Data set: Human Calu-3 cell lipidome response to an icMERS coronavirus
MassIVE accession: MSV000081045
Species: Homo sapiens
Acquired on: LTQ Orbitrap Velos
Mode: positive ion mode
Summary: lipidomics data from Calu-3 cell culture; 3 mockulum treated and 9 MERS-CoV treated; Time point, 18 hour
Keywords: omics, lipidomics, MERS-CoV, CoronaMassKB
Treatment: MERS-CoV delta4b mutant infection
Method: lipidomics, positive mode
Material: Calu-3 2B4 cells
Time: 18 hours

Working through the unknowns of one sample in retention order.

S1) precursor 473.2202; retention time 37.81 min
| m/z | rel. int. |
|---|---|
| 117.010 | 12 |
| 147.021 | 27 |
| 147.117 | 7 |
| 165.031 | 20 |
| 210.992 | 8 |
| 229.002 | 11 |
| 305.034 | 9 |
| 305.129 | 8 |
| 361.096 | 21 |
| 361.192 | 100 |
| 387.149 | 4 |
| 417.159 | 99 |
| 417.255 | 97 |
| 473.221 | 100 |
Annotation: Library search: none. Formula: undetermined. Mass differences fit C4H8 to 417.159. By mass alone: 147.117 C11H15+.

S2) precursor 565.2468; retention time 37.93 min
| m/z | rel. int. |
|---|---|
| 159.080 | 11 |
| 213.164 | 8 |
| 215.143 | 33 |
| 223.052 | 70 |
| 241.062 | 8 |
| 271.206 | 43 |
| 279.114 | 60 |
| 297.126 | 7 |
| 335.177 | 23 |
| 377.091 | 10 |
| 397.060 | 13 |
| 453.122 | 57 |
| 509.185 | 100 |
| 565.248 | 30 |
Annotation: Ion formula probably C29H43O7P2+. Estimated probability 0.58.

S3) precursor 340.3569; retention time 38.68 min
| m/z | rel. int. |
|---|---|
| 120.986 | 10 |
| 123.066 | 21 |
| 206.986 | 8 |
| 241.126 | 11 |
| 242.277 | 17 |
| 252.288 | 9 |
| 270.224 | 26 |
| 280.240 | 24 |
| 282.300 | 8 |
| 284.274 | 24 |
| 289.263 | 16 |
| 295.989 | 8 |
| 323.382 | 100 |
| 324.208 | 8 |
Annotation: Ion formula probably C22H46NO+. A better scan would help confirm this. Some main peaks are unassigned, so the spectrum may be mixed.

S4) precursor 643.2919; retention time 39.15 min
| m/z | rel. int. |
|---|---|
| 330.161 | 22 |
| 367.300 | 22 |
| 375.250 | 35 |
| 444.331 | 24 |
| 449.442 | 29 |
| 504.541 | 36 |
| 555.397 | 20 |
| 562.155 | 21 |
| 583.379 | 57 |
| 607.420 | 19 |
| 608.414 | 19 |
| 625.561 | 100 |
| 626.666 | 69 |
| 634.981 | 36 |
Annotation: Ion formula C33H50NaO7P2+; adduct and structure open. Another ion of the same compound would help confirm this.

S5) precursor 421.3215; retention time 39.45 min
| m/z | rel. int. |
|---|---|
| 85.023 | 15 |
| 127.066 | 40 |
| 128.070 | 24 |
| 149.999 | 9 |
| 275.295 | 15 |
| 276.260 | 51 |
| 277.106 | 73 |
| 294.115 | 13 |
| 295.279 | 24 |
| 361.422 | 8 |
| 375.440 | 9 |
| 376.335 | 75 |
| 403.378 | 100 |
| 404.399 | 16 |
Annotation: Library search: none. Formula: undetermined. By mass alone: 128.070 C6H10NO2+.

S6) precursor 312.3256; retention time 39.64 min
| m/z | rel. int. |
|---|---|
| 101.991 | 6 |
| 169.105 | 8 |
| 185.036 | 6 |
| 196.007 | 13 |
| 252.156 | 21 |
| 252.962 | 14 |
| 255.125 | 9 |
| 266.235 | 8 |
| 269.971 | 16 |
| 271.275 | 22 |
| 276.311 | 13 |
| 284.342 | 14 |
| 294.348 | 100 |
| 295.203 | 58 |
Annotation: Ion formula probably C20H42NO+. A better scan would help confirm this.

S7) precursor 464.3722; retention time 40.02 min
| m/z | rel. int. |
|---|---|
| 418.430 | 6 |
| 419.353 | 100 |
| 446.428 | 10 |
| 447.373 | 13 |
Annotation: Ion formula probably C28H50NO4+. Estimated probability 0.82.

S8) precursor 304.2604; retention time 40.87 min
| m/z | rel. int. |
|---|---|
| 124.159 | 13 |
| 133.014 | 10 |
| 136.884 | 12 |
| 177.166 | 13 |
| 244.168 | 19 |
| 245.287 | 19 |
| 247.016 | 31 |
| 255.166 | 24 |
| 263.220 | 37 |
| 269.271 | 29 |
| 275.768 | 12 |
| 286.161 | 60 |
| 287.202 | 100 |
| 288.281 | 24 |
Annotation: Ion formula C18H35NNaO+; adduct and structure open. Another ion of the same compound would help confirm this. Some main peaks are unassigned, so the spectrum may be mixed.

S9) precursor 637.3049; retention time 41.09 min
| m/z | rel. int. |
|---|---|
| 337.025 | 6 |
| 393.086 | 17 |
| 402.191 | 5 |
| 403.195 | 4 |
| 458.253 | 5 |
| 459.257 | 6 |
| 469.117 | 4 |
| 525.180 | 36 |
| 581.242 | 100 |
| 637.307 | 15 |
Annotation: Tentatively CC(C)(C)c1ccc(OP2(=O)OCC3(CO2)COP(=O)(Oc2ccc(C(C)(C)C)cc2C(C)(C)C)OC3)c(C(C)(C)C)c1 (C33H50O8P2, [M+H]+). A better scan would help confirm this. Estimated probability 0.60.
Ranked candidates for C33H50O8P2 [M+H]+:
  CC(C)(C)c1ccc(OP2(=O)OCC3(CO2)COP(=O)(Oc2ccc(C(C)(C)C)cc2C(C)(C)C)OC3)c(C(C)(C)C)c1 (0.60)
  something else (0.40)

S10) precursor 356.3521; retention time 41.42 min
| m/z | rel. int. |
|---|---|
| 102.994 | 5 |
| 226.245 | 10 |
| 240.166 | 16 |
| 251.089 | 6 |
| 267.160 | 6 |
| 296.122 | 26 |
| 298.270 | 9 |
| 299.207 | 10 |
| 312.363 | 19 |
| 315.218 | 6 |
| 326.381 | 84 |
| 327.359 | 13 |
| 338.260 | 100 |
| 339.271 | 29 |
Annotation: Ion formula probably C22H46NO2+. Some main peaks are unassigned, so the spectrum may be mixed.

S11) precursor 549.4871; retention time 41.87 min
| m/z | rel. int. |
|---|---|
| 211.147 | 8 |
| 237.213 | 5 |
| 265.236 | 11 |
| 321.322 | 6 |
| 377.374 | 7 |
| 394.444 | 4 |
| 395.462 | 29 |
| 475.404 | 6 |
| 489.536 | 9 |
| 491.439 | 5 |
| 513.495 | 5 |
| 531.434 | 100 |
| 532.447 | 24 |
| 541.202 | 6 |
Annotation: Ion formula C35H65O4+; adduct and structure open. A better scan would help confirm this. Some main peaks are unassigned, so the spectrum may be mixed.

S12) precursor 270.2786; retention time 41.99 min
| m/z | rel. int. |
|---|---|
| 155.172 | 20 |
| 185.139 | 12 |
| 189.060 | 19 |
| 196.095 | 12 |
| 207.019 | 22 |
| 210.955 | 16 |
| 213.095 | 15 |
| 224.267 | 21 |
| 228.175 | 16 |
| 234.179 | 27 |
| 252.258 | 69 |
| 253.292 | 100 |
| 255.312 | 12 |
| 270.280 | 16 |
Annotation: Ion formula probably C17H36NO+. A better scan would help confirm this. Some main peaks are unassigned, so the spectrum may be mixed.

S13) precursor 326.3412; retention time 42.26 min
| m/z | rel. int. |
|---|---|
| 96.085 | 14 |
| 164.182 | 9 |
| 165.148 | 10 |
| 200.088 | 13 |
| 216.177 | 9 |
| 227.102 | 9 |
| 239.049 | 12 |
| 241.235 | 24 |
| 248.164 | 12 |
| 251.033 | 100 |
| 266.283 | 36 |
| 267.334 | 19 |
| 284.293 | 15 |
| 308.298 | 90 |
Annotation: Ion formula probably C21H44NO+. Some main peaks are unassigned, so the spectrum may be mixed.

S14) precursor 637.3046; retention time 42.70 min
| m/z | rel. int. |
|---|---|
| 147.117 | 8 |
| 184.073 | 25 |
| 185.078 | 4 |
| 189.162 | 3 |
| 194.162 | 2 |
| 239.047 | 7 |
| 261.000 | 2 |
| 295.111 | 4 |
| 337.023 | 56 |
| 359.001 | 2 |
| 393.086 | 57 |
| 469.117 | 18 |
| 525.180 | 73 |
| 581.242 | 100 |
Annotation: Ion C33H51O8P2+, likely [M+H]+ of C33H50O8P2; structure open. Estimated probability 0.75.
Ranked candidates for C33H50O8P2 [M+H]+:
  CC(C)(C)c1ccc(OP2(=O)OCC3(CO2)COP(=O)(Oc2ccc(C(C)(C)C)cc2C(C)(C)C)OC3)c(C(C)(C)C)c1 (0.38)
  something else (0.62)

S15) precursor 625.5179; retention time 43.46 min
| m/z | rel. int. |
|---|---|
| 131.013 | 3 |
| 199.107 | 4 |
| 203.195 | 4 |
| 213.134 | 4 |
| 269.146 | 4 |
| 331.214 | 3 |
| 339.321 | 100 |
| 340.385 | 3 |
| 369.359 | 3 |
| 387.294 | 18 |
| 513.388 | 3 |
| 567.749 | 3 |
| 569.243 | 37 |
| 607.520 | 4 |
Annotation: Ion formula probably C41H69O4+. Some main peaks are unassigned, so the spectrum may be mixed.

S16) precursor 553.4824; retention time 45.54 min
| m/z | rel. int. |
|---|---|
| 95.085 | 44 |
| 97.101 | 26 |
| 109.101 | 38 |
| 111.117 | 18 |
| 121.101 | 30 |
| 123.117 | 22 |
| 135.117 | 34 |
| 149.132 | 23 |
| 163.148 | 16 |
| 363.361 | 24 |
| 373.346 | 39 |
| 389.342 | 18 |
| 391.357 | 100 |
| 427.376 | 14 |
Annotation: Fragment formulas: 391.357 C26H47O2+, 135.117 C10H15+, 121.101 C9H13+, 109.101 C8H13+, 97.101 C7H13+, 95.085 C7H11+. Ion formula probably C34H65O5+. Estimated probability 0.60.

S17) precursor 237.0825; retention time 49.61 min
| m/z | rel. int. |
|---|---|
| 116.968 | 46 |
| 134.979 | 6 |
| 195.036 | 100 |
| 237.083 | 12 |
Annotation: Reads as calcium adduct ion (CaC8H21O3S+). Estimated probability 0.93.

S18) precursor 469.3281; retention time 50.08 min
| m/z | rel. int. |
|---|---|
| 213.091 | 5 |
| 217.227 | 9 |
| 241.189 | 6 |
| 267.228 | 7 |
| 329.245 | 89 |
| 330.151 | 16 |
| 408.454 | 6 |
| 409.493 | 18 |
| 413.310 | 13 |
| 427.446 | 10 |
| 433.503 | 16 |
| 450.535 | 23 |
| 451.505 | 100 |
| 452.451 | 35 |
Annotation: Ion formula probably C28H46NaO4+. Another ion of the same compound would help confirm this.

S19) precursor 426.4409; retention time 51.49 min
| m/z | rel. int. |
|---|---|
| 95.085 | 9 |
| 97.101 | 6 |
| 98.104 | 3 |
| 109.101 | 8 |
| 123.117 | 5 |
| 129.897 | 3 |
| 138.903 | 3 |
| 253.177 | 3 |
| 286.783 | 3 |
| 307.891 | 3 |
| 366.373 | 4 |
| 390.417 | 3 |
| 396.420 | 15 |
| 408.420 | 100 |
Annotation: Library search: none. Formula: undetermined. By mass alone: 109.101 C8H13+, 97.101 C7H13+, 95.085 C7H11+.

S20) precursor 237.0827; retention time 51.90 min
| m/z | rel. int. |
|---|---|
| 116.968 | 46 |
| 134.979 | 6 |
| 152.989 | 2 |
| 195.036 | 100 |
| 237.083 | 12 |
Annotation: Reads as calcium adduct ion (CaC8H21O3S+). Estimated probability 0.93.

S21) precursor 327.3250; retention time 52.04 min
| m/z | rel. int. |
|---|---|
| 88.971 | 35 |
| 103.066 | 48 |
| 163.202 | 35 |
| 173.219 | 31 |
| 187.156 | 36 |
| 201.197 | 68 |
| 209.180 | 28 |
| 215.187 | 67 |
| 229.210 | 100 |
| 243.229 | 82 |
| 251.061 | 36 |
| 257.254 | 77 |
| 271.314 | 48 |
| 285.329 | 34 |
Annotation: Ion formula C21H43O2+; adduct and structure open. A better scan would help confirm this. Some main peaks are unassigned, so the spectrum may be mixed.

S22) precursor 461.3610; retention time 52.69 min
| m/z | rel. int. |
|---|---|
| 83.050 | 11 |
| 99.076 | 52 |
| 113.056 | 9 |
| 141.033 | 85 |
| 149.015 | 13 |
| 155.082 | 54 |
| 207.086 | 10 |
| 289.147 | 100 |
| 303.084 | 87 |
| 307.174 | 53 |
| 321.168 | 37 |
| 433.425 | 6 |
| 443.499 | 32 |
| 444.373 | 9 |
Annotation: Ion formula C29H49O4+; adduct and structure open. A better scan would help confirm this. Some main peaks are unassigned, so the spectrum may be mixed.

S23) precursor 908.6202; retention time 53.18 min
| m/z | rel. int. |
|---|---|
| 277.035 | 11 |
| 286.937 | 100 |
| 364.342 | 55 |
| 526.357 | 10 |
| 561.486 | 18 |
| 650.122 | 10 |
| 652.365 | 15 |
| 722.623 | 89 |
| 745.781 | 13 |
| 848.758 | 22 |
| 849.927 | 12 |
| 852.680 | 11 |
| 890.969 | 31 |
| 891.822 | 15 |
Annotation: Ion formula probably C47H91NO13P+. Some main peaks are unassigned, so the spectrum may be mixed.

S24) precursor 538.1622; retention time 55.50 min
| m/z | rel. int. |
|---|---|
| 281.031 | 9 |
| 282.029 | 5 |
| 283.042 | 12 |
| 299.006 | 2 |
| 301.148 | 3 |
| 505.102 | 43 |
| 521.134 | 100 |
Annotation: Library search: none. Formula: undetermined.

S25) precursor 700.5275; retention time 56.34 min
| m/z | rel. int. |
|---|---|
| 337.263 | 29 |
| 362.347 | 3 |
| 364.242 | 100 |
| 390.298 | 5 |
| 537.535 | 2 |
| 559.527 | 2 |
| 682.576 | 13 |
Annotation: Ion formula C39H75NO7P+; adduct and structure open. A better scan would help confirm this.

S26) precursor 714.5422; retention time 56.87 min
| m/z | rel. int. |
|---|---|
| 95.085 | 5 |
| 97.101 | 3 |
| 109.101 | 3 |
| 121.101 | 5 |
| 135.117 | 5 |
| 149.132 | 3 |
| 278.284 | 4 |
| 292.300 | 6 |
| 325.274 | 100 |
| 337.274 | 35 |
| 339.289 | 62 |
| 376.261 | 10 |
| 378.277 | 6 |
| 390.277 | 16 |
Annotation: Ion C40H77NO7P+, likely [M+H]+ of C40H76NO7P; structure open. Estimated probability 0.99.

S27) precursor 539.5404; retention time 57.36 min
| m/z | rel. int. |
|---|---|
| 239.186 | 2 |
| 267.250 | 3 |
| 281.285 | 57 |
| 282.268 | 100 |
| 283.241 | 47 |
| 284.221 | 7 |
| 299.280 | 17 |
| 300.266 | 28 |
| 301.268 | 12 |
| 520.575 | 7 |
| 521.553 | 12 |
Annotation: Ion formula probably C34H69N2O2+. The selected precursor is its M+2 isotope peak.

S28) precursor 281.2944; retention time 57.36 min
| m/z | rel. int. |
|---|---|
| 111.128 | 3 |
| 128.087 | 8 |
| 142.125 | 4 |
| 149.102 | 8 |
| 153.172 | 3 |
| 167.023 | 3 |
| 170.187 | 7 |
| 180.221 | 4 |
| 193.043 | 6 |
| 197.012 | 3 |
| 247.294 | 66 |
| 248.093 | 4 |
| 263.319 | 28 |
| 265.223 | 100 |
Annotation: Ion formula probably C18H37N2+. May be an in-source fragment. Some main peaks are unassigned, so the spectrum may be mixed.

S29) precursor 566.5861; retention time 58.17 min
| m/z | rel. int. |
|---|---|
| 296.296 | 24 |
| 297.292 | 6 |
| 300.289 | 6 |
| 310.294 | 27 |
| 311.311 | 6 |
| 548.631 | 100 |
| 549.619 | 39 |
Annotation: Ion formula probably C37H76NO2+.
